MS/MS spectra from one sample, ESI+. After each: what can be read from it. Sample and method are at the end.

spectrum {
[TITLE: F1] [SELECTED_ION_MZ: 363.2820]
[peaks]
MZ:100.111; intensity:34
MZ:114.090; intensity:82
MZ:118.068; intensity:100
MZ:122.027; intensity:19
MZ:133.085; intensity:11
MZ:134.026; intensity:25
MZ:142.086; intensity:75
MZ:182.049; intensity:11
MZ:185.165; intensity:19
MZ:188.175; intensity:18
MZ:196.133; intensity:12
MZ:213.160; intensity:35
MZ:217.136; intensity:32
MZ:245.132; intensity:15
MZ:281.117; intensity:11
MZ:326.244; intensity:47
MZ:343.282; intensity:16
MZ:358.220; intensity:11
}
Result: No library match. No confident formula. Fragments with one fitting formula: 100.111 C6H14N+. tR 5.3 min.

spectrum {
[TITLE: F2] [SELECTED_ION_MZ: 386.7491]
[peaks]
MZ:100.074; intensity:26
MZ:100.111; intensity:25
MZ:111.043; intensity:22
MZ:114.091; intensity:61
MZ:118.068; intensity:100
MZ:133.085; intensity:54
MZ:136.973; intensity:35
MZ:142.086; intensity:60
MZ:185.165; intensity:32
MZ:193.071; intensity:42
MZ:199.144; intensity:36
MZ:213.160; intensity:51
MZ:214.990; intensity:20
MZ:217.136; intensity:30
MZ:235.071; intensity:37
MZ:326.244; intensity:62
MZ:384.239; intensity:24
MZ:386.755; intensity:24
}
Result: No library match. No confident formula. Fragments with one fitting formula: 100.111 C6H14N+. tR 5.3 min.

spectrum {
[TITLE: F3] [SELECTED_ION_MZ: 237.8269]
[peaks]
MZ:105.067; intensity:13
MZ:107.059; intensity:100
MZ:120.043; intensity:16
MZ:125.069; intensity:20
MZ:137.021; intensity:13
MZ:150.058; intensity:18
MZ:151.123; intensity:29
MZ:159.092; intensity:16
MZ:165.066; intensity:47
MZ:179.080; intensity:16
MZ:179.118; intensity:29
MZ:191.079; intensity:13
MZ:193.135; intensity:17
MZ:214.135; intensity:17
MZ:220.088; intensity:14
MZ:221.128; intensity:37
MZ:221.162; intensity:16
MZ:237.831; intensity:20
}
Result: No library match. No confident formula. tR 5.4 min.

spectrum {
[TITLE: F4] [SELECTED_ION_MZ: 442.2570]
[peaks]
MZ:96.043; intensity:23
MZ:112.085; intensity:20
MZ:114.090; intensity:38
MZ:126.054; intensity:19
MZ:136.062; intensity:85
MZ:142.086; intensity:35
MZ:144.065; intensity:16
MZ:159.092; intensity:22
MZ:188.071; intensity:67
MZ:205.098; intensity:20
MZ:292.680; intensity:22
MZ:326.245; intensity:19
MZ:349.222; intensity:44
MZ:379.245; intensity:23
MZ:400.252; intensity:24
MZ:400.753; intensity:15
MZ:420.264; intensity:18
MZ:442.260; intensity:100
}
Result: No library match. No confident formula. tR 5.4 min.

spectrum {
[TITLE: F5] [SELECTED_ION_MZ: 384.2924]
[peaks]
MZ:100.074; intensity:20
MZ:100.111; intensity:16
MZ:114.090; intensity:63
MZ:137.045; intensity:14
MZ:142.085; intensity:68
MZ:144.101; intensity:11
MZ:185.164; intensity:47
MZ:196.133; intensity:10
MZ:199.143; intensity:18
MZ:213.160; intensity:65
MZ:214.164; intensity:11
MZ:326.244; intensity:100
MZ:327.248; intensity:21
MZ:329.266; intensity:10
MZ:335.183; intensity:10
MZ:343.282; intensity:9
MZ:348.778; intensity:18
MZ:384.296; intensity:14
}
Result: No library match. No confident formula. Fragments with one fitting formula: 100.111 C6H14N+. tR 5.4 min.

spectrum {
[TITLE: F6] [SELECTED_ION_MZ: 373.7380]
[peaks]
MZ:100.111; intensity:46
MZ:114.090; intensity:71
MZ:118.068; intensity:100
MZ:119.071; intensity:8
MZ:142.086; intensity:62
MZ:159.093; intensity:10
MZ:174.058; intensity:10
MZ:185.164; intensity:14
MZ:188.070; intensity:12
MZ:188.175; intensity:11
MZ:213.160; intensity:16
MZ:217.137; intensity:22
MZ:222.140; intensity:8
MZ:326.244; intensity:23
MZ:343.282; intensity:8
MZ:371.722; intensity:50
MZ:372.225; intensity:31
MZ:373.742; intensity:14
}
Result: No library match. No confident formula. Fragments with one fitting formula: 100.111 C6H14N+. tR 5.5 min.

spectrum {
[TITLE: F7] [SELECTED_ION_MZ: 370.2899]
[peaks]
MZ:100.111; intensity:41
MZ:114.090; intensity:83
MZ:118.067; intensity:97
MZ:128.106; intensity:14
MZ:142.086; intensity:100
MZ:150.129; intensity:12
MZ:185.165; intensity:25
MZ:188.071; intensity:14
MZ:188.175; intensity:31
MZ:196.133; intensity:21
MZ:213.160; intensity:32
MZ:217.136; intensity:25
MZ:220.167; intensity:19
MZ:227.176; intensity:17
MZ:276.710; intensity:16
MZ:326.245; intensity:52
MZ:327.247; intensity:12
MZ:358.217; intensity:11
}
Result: Best ion formula, uncertain: C21H40NO4+. This scan alone may not settle the call. tR 5.6 min.
Annotated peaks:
  196.133 = C11H18NO2+
  142.086 = C7H12NO2+
  128.106 = C7H14NO+
  114.090 = C6H12NO+
  100.111 = C6H14N+

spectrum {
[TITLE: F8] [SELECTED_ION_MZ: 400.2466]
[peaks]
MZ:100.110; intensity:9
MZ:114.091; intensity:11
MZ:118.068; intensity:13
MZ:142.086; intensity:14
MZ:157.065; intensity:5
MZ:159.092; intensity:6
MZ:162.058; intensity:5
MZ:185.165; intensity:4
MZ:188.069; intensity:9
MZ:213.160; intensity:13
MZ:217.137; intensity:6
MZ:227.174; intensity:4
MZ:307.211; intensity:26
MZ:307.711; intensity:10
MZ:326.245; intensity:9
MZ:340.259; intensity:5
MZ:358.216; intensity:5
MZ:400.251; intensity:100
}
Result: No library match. No confident formula. Losses from the precursor: C2H2O3 to 326.245. Fragments with one fitting formula: 100.110 C6H14N+. tR 5.6 min.

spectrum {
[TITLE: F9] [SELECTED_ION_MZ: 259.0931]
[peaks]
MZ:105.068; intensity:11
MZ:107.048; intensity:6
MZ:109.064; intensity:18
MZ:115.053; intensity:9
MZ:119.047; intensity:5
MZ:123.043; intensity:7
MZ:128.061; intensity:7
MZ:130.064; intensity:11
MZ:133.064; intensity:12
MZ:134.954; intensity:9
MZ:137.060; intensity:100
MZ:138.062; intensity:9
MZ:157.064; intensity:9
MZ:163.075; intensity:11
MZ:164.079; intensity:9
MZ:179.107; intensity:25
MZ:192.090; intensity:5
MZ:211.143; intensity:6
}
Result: Best ion formula, uncertain: C15H15O4+. tR 5.7 min.
Candidates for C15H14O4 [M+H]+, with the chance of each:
  2,2-bis(4-hydroxyphenyl)propanoic acid, CC(C(=O)O)(c1ccc(O)cc1)c1ccc(O)cc1, p=10%
  other, p=90%
Annotated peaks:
  163.075 = C10H11O2+
  157.064 = C11H9O+
  137.060 = C8H9O2+
  133.064 = C9H9O+
  123.043 = C7H7O2+
  119.047 = C8H7O+
  115.053 = C9H7+
  109.064 = C7H9O+
  107.048 = C7H7O+
  105.068 = C8H9+

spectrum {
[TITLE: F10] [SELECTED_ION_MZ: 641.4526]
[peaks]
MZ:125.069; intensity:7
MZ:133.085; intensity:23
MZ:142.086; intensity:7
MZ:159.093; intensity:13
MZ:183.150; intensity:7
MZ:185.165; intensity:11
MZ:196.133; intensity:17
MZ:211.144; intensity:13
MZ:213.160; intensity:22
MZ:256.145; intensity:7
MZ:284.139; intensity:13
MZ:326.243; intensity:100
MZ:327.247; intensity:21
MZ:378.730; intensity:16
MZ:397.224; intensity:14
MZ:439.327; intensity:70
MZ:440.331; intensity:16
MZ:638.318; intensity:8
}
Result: Best ion formula, uncertain: C32H61N6O7+. tR 5.7 min.
Annotated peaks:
  439.327 = C23H43N4O4+
  397.224 = C21H33O7+
  256.145 = C15H18N3O+
  213.160 = C11H21N2O2+
  211.144 = C11H19N2O2+
  196.133 = C11H18NO2+
  185.165 = C10H21N2O+
  183.150 = C10H19N2O+
  159.093 = C10H11N2+
  142.086 = C7H12NO2+
  125.069 = C6H9N2O+

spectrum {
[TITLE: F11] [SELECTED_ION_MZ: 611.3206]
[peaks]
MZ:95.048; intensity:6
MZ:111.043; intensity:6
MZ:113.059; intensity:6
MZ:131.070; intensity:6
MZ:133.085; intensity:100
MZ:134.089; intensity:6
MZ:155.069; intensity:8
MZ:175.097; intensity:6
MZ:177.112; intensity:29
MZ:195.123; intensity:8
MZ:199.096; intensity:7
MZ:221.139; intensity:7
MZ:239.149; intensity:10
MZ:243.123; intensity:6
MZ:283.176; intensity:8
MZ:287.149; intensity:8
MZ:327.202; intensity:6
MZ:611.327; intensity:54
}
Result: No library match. Candidate ion formulas, none certain: C28H51O14+, score 0.21; C35H47O9+, score 0.18. tR 5.8 min.

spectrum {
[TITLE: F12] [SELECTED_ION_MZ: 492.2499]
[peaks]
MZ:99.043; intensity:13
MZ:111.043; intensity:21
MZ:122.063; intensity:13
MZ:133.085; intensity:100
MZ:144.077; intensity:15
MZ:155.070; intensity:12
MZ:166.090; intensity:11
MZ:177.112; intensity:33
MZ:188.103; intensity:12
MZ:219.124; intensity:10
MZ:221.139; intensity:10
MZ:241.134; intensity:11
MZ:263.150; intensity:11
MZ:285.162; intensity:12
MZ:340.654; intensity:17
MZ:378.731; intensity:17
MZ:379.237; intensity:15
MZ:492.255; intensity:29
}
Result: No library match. Candidate ion formulas, none certain: C26H39NO6P+, score 0.11. tR 5.8 min.

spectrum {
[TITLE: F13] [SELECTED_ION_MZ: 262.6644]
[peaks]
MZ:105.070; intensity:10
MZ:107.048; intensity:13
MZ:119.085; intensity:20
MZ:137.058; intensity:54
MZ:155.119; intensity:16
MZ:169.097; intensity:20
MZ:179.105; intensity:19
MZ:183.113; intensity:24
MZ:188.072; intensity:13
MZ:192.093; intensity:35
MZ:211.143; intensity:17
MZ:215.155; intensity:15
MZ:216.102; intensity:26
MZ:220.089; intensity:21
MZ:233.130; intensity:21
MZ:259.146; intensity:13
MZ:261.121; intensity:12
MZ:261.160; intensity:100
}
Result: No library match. No confident formula. tR 5.8 min.

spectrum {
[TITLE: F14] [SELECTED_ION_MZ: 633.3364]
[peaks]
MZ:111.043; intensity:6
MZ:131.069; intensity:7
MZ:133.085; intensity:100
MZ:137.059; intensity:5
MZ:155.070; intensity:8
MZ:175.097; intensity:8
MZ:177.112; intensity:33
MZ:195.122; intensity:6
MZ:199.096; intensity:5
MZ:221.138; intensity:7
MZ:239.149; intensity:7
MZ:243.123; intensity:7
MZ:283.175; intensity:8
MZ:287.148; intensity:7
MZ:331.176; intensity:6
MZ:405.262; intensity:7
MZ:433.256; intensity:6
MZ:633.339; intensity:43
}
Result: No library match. Candidate ion formulas, none certain: C38H49O8+, score 0.19. tR 5.8 min.

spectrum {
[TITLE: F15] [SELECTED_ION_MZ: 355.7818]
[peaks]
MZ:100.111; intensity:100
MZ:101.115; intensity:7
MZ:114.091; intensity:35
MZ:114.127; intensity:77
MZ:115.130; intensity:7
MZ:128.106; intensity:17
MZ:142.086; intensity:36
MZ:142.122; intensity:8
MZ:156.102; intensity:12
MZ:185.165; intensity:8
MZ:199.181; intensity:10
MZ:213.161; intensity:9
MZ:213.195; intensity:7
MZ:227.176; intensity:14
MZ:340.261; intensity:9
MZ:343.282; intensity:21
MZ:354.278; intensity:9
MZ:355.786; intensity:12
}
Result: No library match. No confident formula. Fragments with one fitting formula: 114.127 C7H16N+, 100.111 C6H14N+. tR 5.8 min.

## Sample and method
Species: Photorhabdus or Xenorhabdus
Mass spectrometer: impact
Preparation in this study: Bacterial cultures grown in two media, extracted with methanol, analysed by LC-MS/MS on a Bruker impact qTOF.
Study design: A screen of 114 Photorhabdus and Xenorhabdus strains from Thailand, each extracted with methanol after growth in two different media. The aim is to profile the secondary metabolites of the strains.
Run details: extract: methanol; method: Bruker impact qTOF LC-MS/MS; material: bacterial culture extract
Study: PhotoXeno Thai screen
Keywords: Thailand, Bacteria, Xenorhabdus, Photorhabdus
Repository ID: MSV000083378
